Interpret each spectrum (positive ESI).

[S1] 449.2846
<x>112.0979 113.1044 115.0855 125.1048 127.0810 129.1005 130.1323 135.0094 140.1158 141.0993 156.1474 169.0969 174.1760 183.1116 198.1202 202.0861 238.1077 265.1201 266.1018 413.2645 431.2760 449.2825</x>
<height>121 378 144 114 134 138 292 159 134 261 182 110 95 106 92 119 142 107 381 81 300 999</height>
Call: Low-mass fragments fit 130.1323 C6H16N3+, 115.0855 C5H11N2O+. Observed at 366 s. Energy setting: 33.

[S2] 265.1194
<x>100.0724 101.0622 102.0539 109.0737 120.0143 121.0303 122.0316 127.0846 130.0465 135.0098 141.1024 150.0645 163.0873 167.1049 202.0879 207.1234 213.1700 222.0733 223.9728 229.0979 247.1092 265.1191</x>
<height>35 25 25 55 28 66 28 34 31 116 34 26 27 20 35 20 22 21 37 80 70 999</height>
<label>"" "" "C4H8NO2+" "" "" "C4H9O2S+" "" "C6H11N2O+" "" "C4H7O3S+" "" "" "" "C10H15O2+" "C9H16NO2S+" "" "" "" "" "C10H17N2O2S+" "C10H19N2O3S+" "C10H21N2O4S+ precursor"</label>
Call: Tentative composition C10H21N2O4S+. This ion alone may not settle the call. (p = 0.82). Observed at 406 s. Energy setting: 19.

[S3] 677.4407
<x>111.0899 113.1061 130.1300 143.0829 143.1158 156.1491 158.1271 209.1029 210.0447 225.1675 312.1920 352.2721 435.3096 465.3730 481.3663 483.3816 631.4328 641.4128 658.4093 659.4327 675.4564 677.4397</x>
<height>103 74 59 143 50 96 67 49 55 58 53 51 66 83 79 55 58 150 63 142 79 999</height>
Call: Precursor loses CH2O2 to 631.4328. Low-mass fragments fit 158.1271 C7H16N3O+, 113.1061 C6H13N2+. Observed at 353 s. Energy setting: 52.

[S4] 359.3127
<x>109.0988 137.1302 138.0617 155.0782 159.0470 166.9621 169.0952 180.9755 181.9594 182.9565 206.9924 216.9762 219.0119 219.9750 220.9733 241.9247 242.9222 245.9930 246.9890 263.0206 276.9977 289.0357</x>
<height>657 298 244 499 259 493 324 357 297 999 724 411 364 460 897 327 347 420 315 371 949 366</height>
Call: Tentative composition C21H43O4+. Some main peaks are unassigned, so the spectrum may be mixed. Observed at 577 s. Energy setting: 26.

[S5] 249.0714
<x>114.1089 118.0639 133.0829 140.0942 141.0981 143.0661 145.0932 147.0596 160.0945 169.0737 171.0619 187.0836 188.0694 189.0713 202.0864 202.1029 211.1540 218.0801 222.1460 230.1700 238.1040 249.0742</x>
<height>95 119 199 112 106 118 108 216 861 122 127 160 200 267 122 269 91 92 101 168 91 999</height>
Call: Low-mass fragments fit 118.0639 C8H8N+. Observed at 367 s. Energy setting: 17.

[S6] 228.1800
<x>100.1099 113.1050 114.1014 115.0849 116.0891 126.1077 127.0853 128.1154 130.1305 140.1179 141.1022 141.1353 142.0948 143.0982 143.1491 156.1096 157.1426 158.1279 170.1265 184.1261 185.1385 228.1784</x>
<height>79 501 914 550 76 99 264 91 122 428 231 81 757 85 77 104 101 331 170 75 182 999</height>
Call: Low-mass fragments fit 170.1265 C8H16N3O+, 127.0853 C6H11N2O+, 115.0849 C5H11N2O+, 114.1014 C5H12N3+. Observed at 381 s. Energy setting: 16.

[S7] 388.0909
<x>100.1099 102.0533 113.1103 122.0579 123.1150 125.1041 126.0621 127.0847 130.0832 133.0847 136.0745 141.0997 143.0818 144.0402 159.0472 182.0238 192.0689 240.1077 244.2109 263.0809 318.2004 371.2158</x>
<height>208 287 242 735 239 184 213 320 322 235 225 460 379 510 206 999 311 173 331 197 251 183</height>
<label>"" "C4H8NO2+" "" "" "C9H15+" "" "C3H9N3NaO+" "C6H11N2O+" "" "C6H13O3+" "C8H10NO+" "" "" "C7H7NNaO+" "" "C6H9NNaO2S+" "C10H12N2S+•" "C12H15N3NaO+" "" "C11H16N2NaO2S+" "" ""</label>
Call: [M+Na]+ of C16H19N3O5S; a weak lead is Amoxicillin, CC1(C)SC2C(NC(=O)C(N)c3ccc(O)cc3)C(=O)N2C1C(=O)O or something close to it. This ion alone may not settle the call. (p = 0.63). Observed at 458 s. Energy setting: 29.

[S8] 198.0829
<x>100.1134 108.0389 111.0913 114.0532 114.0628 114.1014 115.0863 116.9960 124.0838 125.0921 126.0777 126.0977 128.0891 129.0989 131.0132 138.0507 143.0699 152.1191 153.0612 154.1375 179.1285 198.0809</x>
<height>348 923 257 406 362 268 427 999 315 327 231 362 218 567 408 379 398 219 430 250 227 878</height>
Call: Precursor loses CH3NO to 153.0612, C2H2O3 to 124.0838. Low-mass fragments fit 114.1014 C5H12N3+. Observed at 455 s. Energy setting: 13.

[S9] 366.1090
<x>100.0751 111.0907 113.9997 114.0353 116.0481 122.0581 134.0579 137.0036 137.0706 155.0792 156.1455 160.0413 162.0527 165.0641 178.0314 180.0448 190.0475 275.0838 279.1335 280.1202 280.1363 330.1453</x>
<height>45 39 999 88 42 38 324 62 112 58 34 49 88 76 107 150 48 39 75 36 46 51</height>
<label>"C5H10NO+" "" "C4H4NOS+" "C5H8NS+" "C8H6N+" "" "C8H8NO+" "C7H5OS+" "C7H9N2O+" "C7H11N2O2+" "" "C6H10NO2S+" "C9H8NO2+" "C8H9N2O2+" "" "" "C10H8NO3+" "" "" "" "" ""</label>
Call: [M+H]+ of C16H19N3O5S; a weak lead is Amoxicillin, CC1(C)SC2C(NC(=O)C(N)c3ccc(O)cc3)C(=O)N2C1C(=O)O or something close to it. Class: Peptidomimetics. (p = 0.63). Observed at 457 s. Energy setting: 27.
Possible structures for C16H19N3O5S [M+H]+ (probability): 63% Amoxicillin, CC1(C)SC2C(NC(=O)C(N)c3ccc(O)cc3)C(=O)N2C1C(=O)O; 5% CC1(C(=O)O)CSC2C(NC(=O)C(N)c3ccc(O)cc3)C(=O)N2C1; 32% other

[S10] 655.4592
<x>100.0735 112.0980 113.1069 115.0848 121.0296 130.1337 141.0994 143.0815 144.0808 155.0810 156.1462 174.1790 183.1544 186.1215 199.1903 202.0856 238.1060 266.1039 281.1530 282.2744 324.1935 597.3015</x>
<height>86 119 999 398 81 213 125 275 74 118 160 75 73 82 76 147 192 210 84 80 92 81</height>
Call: Unassigned. Observed at 370 s. Energy setting: 50.

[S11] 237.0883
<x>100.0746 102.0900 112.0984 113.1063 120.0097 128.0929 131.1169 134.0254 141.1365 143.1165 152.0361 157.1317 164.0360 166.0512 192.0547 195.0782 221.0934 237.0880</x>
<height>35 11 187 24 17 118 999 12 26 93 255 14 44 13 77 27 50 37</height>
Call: Tentative composition C16H13O2+. May be an in-source fragment. Some main peaks are unassigned, so the spectrum may be mixed. Observed at 443 s. Energy setting: 16.5.

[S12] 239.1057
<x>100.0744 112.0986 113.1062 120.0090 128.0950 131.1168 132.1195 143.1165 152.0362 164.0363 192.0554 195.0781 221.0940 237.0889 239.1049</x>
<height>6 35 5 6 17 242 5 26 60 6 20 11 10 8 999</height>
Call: Low-mass fragments fit 143.1165 C7H15N2O+, 131.1168 C6H15N2O+. Observed at 441 s. Energy setting: 17.

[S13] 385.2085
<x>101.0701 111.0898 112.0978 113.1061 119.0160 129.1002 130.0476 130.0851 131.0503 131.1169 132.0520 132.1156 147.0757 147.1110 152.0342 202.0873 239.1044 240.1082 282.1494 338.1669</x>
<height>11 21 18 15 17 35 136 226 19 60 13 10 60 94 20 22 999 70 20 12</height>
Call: Low-mass fragments fit 147.1110 C6H15N2O2+, 131.1169 C6H15N2O+, 130.0851 C6H12NO2+. Formula candidates: C22H29N2O4+ 0.10. Observed at 447 s. Energy setting: 28.

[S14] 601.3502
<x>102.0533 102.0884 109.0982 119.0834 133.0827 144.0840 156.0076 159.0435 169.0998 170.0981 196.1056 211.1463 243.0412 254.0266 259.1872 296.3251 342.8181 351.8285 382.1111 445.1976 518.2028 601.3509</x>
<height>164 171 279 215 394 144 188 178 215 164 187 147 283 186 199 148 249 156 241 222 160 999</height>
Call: Low-mass fragments fit 169.0998 C13H13+. Observed at 559 s. Energy setting: 46.

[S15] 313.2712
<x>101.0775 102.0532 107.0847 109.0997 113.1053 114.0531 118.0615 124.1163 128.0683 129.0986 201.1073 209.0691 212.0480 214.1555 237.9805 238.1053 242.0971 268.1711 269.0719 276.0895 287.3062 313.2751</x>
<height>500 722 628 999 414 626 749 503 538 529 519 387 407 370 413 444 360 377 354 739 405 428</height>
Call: Tentative composition C19H37O3+. Some main peaks are unassigned, so the spectrum may be mixed. Observed at 566 s. Energy setting: 22.6.

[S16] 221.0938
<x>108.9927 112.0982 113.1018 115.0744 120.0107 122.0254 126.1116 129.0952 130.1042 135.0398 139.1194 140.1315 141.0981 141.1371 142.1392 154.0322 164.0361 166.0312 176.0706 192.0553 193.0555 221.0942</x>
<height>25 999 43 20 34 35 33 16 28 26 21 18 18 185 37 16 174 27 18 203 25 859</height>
<label>"" "" "" "" "" "" "" "" "" "" "" "" "" "C8H17N2+" "" "" "C5H10NO3S+" "" "" "" "" "C8H17N2O3S+ precursor"</label>
Call: Tentative composition C8H17N2O3S+. (p = 0.83). Observed at 438 s. Energy setting: 15.
Possible structures (probability): 9% 4-(2-Hydroxyethyl)-1-piperazineethanesulfonic acid, O=S(=O)(O)CCN1CCN(CCO)CC1 as [M+H-H2O]+; 3% C=CN1CCN(CCS(=O)(=O)O)CC1 as [M+H]+ (in silico); 88% other

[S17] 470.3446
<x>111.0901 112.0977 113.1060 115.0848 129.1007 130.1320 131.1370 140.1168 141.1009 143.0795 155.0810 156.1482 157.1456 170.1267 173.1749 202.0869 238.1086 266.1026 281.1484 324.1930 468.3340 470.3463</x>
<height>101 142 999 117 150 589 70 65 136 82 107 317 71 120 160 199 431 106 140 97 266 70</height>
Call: Low-mass fragments fit 173.1749 C8H21N4+, 170.1267 C8H16N3O+, 156.1482 C8H18N3+, 143.0795 C6H11N2O2+, 141.1009 C7H13N2O+, 140.1168 C7H14N3+, 130.1320 C6H16N3+, 129.1007 C6H13N2O+, 113.1060 C6H13N2+, 111.0901 C6H11N2+. Observed at 362 s. Energy setting: 35.

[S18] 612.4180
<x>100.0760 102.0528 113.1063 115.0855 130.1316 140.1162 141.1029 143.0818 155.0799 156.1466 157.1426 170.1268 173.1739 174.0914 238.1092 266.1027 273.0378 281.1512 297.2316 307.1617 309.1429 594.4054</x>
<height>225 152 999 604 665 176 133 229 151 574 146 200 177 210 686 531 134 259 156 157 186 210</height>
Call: Precursor loses H2O to 594.4054. Low-mass fragments fit 173.1739 C8H21N4+, 170.1268 C8H16N3O+, 155.0799 C7H11N2O2+, 115.0855 C5H11N2O+, 113.1063 C6H13N2+. Observed at 369 s. Energy setting: 47.

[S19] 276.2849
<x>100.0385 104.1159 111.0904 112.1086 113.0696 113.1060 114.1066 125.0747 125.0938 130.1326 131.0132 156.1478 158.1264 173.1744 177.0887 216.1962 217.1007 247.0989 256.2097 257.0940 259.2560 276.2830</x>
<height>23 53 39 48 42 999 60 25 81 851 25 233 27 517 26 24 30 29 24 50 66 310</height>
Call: Formula candidates: C12H34N7+ 0.52. Top candidate: [M+H]+ of C12H33N7. If C12H34N7+: main product ions: 173.1744 C8H21N4+, 130.1326 C6H16N3+, 113.1060 C6H13N2+. Observed at 362 s. Energy setting: 20.

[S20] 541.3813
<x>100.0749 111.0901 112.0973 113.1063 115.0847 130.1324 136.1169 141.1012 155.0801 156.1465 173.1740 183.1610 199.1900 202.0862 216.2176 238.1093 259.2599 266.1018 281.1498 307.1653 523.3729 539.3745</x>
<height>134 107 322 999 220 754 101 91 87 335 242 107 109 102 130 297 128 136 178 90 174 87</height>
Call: Low-mass fragments fit 173.1740 C8H21N4+, 155.0801 C7H11N2O2+, 141.1012 C7H13N2O+, 130.1324 C6H16N3+, 113.1063 C6H13N2+, 111.0901 C6H11N2+, 100.0749 C5H10NO+. Observed at 363 s. Energy setting: 41.

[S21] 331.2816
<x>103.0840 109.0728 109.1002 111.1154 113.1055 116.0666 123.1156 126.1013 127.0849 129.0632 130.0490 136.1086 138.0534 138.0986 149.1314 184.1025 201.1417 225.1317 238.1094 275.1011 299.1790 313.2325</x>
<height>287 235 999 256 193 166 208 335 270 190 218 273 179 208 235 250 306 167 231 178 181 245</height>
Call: Ion formula C19H39O4+; adduct and structure open. Some main peaks are unassigned, so the spectrum may be mixed. Observed at 570 s. Energy setting: 24.

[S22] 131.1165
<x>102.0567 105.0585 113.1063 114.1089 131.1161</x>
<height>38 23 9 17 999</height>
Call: Tentative composition C6H15N2O+. May be an in-source fragment. Observed at 442 s. Energy setting: 8.

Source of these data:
Species: Homo sapiens
Acquired on: Agilent 6550 QTOF
Sample metadata: material: follicular fluid; method: HILIC positive mode; clinical group: unexplained infertility; fertility status: UI; sample source: Follicular fluid
Project: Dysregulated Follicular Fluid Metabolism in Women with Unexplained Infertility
